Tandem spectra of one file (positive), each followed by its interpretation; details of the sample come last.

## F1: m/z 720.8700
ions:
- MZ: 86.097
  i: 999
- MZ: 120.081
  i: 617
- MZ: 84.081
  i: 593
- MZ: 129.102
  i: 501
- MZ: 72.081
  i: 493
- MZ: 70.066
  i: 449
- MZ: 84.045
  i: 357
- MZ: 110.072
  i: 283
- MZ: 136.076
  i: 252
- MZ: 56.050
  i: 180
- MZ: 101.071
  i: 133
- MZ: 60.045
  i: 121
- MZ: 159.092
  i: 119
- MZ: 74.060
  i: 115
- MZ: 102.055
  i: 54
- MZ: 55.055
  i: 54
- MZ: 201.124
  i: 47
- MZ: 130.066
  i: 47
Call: Small ions: 159.092 C10H11N2+, 136.076 C8H10NO+, 120.081 C8H10N+, 110.072 C5H8N3+, 102.055 C4H8NO2+, 101.071 C4H9N2O+, 86.097 C5H12N+, 84.081 C5H10N+, 84.045 C4H6NO+, 74.060 C3H8NO+, 72.081 C4H10N+, 70.066 C4H8N+, 60.045 C2H6NO+, 56.050 C3H6N+, 55.055 C4H7+. Often a marker: 136.076 (tyrosine immonium), 120.081 (phenylalanine immonium), 110.072 (histidine immonium); isomers are possible. No formula scored well. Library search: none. RT 4.1 min.

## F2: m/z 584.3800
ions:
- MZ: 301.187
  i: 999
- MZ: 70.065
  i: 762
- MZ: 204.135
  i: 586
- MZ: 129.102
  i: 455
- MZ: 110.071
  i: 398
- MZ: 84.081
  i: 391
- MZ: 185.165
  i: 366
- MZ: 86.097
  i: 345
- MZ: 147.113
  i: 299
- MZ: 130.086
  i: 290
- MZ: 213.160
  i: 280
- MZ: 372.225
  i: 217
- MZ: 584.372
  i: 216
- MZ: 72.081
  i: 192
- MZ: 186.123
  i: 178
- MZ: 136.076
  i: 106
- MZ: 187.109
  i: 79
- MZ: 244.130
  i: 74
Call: Likely formula C27H49N7O7 ([M+H]+, ion C27H50N7O7+). Likely class: Polypeptides. RT 0.5 min.
Annotated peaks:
70.065 C4H8N+
72.081 C4H10N+
84.081 C5H10N+
86.097 C5H12N+
110.071 C5H8N3+
130.086 C6H12NO2+
136.076 C8H10NO+
147.113 C6H15N2O2+
185.165 C10H21N2O+
186.123 C8H16N3O2+
187.109 C8H15N2O3+
204.135 C8H18N3O3+
213.160 C11H21N2O2+
301.187 C13H25N4O4+
372.225 C16H30N5O5+
584.372 precursor

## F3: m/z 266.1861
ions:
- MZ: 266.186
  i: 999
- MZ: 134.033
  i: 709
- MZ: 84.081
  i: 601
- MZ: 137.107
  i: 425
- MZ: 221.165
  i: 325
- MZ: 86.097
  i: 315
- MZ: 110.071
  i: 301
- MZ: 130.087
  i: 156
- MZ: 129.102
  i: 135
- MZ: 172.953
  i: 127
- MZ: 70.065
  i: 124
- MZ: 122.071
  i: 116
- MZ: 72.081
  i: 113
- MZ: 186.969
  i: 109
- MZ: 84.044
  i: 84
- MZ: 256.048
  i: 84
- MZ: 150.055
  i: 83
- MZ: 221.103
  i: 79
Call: Precursor loses CH3NO to 221.165. Small ions: 137.107 C8H13N2+, 130.087 C6H12NO2+, 122.071 C6H8N3+, 110.071 C5H8N3+, 86.097 C5H12N+, 84.081 C5H10N+, 84.044 C4H6NO+, 72.081 C4H10N+, 70.065 C4H8N+. Often a marker: 110.071 (histidine immonium), 86.097 (leucine or isoleucine immonium), 84.081 (lysine or pipecolate immonium); isomers are possible. No formula scored well. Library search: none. RT 0.3 min.

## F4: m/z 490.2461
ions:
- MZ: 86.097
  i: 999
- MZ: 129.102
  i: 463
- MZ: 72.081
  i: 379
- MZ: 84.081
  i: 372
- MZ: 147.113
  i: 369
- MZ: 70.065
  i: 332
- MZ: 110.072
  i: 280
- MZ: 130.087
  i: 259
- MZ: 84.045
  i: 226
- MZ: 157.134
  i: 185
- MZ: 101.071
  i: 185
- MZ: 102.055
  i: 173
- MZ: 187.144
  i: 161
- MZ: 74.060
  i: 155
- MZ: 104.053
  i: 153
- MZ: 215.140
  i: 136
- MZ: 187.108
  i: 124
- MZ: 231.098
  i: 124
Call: Small ions: 157.134 C8H17N2O+, 147.113 C6H15N2O2+, 130.087 C6H12NO2+, 110.072 C5H8N3+, 102.055 C4H8NO2+, 101.071 C4H9N2O+, 86.097 C5H12N+, 84.081 C5H10N+, 84.045 C4H6NO+, 74.060 C3H8NO+, 72.081 C4H10N+, 70.065 C4H8N+. Often a marker: 110.072 (histidine immonium), 86.097 (leucine or isoleucine immonium), 84.081 (lysine or pipecolate immonium); isomers are possible. No formula scored well. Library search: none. RT 0.5 min.

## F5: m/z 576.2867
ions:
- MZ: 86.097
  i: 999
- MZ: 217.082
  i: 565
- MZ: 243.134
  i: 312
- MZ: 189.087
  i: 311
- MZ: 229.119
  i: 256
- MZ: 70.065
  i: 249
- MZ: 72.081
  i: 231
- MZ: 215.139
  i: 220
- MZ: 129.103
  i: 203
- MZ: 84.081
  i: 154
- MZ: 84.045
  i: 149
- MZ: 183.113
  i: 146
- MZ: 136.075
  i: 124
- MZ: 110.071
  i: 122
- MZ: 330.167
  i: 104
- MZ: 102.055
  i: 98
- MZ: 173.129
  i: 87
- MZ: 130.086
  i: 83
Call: Likely formula C24H41N5O11 ([M+H]+, ion C24H42N5O11+). Likely class: Carboxylic acids and derivatives. This scan alone may not settle the call. RT 2.6 min.
Annotated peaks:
70.065 C4H8N+
72.081 C4H10N+
84.045 C4H6NO+
84.081 C5H10N+
86.097 C5H12N+
102.055 C4H8NO2+
110.071 C5H8N3+
130.086 C6H12NO2+
136.075 C8H10NO+
173.129 C8H17N2O2+
183.113 C9H15N2O2+
189.087 C7H13N2O4+
215.139 C10H19N2O3+
217.082 C8H13N2O5+
229.119 C10H17N2O4+
243.134 C11H19N2O4+
330.167 C14H24N3O6+

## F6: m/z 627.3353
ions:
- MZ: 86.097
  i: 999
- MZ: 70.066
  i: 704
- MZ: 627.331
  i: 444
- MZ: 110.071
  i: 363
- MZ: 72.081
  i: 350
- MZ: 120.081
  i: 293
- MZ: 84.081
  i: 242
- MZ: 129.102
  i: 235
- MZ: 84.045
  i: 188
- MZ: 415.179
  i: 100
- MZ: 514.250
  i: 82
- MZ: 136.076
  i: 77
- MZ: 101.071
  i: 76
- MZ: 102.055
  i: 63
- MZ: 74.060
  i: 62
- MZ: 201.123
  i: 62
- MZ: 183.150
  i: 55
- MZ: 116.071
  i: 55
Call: Ion formula probably C26H48N6NaO10+. Another ion of the same compound would help confirm this. RT 2.7 min.
Annotated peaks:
70.066 C4H8N+
72.081 C4H10N+
74.060 C3H8NO+
84.045 C4H6NO+
84.081 C5H10N+
86.097 C5H12N+
101.071 C4H9N2O+
102.055 C4H8NO2+
110.071 C5H8N3+
116.071 C5H10NO2+
120.081 C8H10N+
136.076 C8H10NO+
183.150 C10H19N2O+
201.123 C9H17N2O3+
627.331 precursor

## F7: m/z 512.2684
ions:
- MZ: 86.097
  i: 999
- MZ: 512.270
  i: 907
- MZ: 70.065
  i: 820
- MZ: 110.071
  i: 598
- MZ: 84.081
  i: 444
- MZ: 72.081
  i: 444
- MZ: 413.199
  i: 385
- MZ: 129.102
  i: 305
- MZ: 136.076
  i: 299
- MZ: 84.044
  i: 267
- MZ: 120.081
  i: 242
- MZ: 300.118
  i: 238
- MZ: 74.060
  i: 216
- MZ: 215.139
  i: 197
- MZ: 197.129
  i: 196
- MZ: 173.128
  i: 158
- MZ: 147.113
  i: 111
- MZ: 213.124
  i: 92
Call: Likely formula C21H39N5O8 ([M+Na]+, ion C21H39N5NaO8+). Another ion of the same compound would help confirm this. RT 2.3 min.
Annotated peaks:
70.065 C4H8N+
72.081 C4H10N+
74.060 C3H8NO+
84.044 C4H6NO+
84.081 C5H10N+
86.097 C5H12N+
110.071 C5H8N3+
120.081 C8H10N+
136.076 C8H10NO+
147.113 C6H15N2O2+
173.128 C8H17N2O2+
197.129 C10H17N2O2+
213.124 C10H17N2O3+
215.139 C10H19N2O3+
413.199 C16H30N4NaO7+ (loss of C5H9NO)
512.270 precursor

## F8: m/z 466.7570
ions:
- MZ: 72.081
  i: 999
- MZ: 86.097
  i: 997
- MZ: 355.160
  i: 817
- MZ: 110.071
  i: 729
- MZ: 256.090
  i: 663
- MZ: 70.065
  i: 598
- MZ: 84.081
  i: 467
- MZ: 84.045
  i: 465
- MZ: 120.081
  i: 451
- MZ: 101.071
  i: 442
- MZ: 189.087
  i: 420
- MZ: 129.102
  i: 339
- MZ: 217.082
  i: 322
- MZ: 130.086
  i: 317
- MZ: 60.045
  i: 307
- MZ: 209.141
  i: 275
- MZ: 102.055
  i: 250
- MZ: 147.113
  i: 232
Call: Small ions: 147.113 C6H15N2O2+, 130.086 C6H12NO2+, 120.081 C8H10N+, 110.071 C5H8N3+, 102.055 C4H8NO2+, 101.071 C4H9N2O+, 86.097 C5H12N+, 84.081 C5H10N+, 84.045 C4H6NO+, 72.081 C4H10N+, 70.065 C4H8N+, 60.045 C2H6NO+. Often a marker: 120.081 (phenylalanine immonium), 110.071 (histidine immonium), 86.097 (leucine or isoleucine immonium); isomers are possible. No formula scored well. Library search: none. RT 2.1 min.

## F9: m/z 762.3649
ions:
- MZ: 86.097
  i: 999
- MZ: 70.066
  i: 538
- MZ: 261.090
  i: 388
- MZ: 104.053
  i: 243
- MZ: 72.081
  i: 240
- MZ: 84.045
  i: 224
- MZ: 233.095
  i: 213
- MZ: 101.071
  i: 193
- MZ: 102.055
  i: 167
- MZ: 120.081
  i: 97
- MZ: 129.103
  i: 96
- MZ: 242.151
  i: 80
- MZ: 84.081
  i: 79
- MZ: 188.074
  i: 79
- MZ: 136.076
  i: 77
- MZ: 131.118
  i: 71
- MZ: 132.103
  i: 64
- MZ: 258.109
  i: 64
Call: Ion formula probably C33H53N7NaO12+. Another ion of the same compound would help confirm this. RT 3.0 min.
Annotated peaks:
70.066 C4H8N+
72.081 C4H10N+
84.045 C4H6NO+
84.081 C5H10N+
86.097 C5H12N+
101.071 C4H9N2O+
102.055 C4H8NO2+
120.081 C8H10N+
131.118 C6H15N2O+
132.103 C6H14NO2+
136.076 C8H10NO+
233.095 C15H11N3+•

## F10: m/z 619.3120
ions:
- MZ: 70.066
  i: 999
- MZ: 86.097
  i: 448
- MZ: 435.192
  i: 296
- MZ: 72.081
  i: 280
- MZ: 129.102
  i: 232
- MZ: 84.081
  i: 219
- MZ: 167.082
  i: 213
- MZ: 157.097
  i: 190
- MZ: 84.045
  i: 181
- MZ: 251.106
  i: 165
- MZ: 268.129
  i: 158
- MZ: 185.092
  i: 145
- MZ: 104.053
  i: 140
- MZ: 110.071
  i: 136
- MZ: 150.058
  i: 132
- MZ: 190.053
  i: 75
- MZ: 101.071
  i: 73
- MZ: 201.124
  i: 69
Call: Small ions: 157.097 C7H13N2O2+, 110.071 C5H8N3+, 101.071 C4H9N2O+, 86.097 C5H12N+, 84.081 C5H10N+, 84.045 C4H6NO+, 72.081 C4H10N+, 70.066 C4H8N+. Often a marker: 86.097 (leucine or isoleucine immonium), 84.081 (lysine or pipecolate immonium), 84.045 (glutamate or glutamine fragment); isomers are possible. Formula candidates: C26H47N6O9S+ (score 0.12, explains 100%). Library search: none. RT 2.3 min.

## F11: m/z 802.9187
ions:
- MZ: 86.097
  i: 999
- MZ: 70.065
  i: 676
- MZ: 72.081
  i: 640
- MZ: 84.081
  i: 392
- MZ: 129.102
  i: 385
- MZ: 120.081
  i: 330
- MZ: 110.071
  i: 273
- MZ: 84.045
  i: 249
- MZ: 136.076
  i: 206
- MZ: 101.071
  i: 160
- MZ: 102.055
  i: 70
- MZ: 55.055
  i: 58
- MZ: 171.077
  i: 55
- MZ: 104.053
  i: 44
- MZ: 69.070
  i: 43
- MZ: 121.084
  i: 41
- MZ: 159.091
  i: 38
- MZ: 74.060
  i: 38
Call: Small ions: 171.077 C7H11N2O3+, 136.076 C8H10NO+, 120.081 C8H10N+, 110.071 C5H8N3+, 102.055 C4H8NO2+, 101.071 C4H9N2O+, 86.097 C5H12N+, 84.081 C5H10N+, 84.045 C4H6NO+, 72.081 C4H10N+, 70.065 C4H8N+, 55.055 C4H7+. Often a marker: 136.076 (tyrosine immonium), 120.081 (phenylalanine immonium), 110.071 (histidine immonium); isomers are possible. No formula scored well. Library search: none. RT 3.9 min.

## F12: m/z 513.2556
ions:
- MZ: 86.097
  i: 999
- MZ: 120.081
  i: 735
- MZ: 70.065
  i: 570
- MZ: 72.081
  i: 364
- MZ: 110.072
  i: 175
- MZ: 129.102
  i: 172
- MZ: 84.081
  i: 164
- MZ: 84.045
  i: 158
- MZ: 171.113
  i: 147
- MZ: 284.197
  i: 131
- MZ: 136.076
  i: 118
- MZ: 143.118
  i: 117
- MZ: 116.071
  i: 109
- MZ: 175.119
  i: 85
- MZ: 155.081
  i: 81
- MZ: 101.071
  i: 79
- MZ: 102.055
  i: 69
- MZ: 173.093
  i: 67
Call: Ion formula probably C23H37N4O9+. Another ion of the same compound would help confirm this. RT 3.2 min.
Annotated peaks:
70.065 C4H8N+
72.081 C4H10N+
84.045 C4H6NO+
84.081 C5H10N+
86.097 C5H12N+
101.071 C4H9N2O+
102.055 C4H8NO2+
110.072 C5H8N3+
116.071 C5H10NO2+
120.081 C8H10N+
136.076 C8H10NO+
143.118 C7H15N2O+
155.081 C7H11N2O2+
171.113 C8H15N2O2+
173.093 C7H13N2O3+
175.119 C6H15N4O2+
284.197 C14H26N3O3+

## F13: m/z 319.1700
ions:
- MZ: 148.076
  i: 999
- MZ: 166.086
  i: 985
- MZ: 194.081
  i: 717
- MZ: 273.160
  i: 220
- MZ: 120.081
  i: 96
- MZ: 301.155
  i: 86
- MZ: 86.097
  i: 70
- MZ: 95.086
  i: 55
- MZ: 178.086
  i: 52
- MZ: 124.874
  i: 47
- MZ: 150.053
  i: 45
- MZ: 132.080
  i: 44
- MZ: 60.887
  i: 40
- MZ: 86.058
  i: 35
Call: Small ions: 120.081 C8H10N+, 95.086 C7H11+, 86.097 C5H12N+. No formula scored well. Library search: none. RT 3.6 min.

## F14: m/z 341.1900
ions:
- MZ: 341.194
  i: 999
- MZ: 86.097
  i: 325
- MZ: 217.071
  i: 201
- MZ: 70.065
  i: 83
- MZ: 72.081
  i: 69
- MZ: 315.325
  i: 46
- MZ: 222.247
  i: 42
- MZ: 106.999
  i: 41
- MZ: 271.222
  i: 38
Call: Small ions: 86.097 C5H12N+, 72.081 C4H10N+, 70.065 C4H8N+. Often a marker: 86.097 (leucine or isoleucine immonium), 70.065 (proline immonium); isomers are possible. No formula scored well. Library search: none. RT 3.7 min.

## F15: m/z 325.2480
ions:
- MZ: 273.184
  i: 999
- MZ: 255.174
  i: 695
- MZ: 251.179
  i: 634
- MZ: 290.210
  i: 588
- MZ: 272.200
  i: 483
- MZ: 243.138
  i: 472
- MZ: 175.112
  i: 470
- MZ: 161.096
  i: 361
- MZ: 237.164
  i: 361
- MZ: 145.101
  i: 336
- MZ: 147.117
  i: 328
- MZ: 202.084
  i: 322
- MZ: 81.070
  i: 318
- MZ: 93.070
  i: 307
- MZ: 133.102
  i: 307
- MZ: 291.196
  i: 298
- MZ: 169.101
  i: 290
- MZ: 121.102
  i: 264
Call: Precursor loses H2O + NH3 to 290.210. Small ions: 147.117 C11H15+, 133.102 C10H13+, 121.102 C9H13+, 93.070 C7H9+, 81.070 C6H9+. No formula scored well. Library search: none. RT 4.1 min.

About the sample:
Source: Mus musculus
MS platform: Q Exactive
Preparation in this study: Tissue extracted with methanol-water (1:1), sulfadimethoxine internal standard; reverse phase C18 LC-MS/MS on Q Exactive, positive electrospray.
Run details: extract: methanol-water (1:1); material: caecum; method: reverse phase C18, positive ESI, Q Exactive
Study: ABX 3D Mouse Plates 1-16
Keywords: 3DMouse
Accession: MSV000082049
